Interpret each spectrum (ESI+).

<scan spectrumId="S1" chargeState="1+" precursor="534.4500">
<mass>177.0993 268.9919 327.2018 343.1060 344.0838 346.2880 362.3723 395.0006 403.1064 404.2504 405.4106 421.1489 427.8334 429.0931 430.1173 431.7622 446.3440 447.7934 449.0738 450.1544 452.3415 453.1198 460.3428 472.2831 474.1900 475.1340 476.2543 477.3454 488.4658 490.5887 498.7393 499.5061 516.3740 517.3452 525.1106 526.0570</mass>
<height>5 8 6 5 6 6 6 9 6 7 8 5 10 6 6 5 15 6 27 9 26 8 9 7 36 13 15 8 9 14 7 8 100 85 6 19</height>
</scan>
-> Best ion formula, uncertain: C33H60NO4+. This scan alone may not settle the call. Much of the strong signal is not assigned to this ion. RT = 90.0 min

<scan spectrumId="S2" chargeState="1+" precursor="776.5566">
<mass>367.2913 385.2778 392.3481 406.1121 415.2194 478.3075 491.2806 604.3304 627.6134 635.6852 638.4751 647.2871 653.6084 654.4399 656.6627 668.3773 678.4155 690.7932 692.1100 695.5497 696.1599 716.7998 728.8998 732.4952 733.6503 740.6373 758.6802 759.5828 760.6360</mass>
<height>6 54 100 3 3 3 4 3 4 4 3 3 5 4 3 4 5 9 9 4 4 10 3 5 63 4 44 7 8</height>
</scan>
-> Best ion formula, uncertain: C45H79NO7P+. Much of the strong signal is not assigned to this ion. RT = 88.1 min

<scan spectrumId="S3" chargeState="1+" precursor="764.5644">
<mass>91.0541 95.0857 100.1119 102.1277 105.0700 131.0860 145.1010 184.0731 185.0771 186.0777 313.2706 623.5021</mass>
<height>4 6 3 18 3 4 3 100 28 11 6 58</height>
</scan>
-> Low-mass fragments fit 102.1277 C6H16N+, 95.0857 C7H11+. RT = 83.0 min

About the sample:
Source: Mus musculus
Instrument: LTQ Orbitrap Velos
Time: 6 days
Strain: C57BL/6J
Material: brain cortex
Treatment: West Nile virus E218A mutant
Method: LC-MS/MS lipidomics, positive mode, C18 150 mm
Extract: MPLEx chloroform/methanol, lipid phase
Project: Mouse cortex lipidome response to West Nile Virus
Keywords: omics, lipidomics, WNV
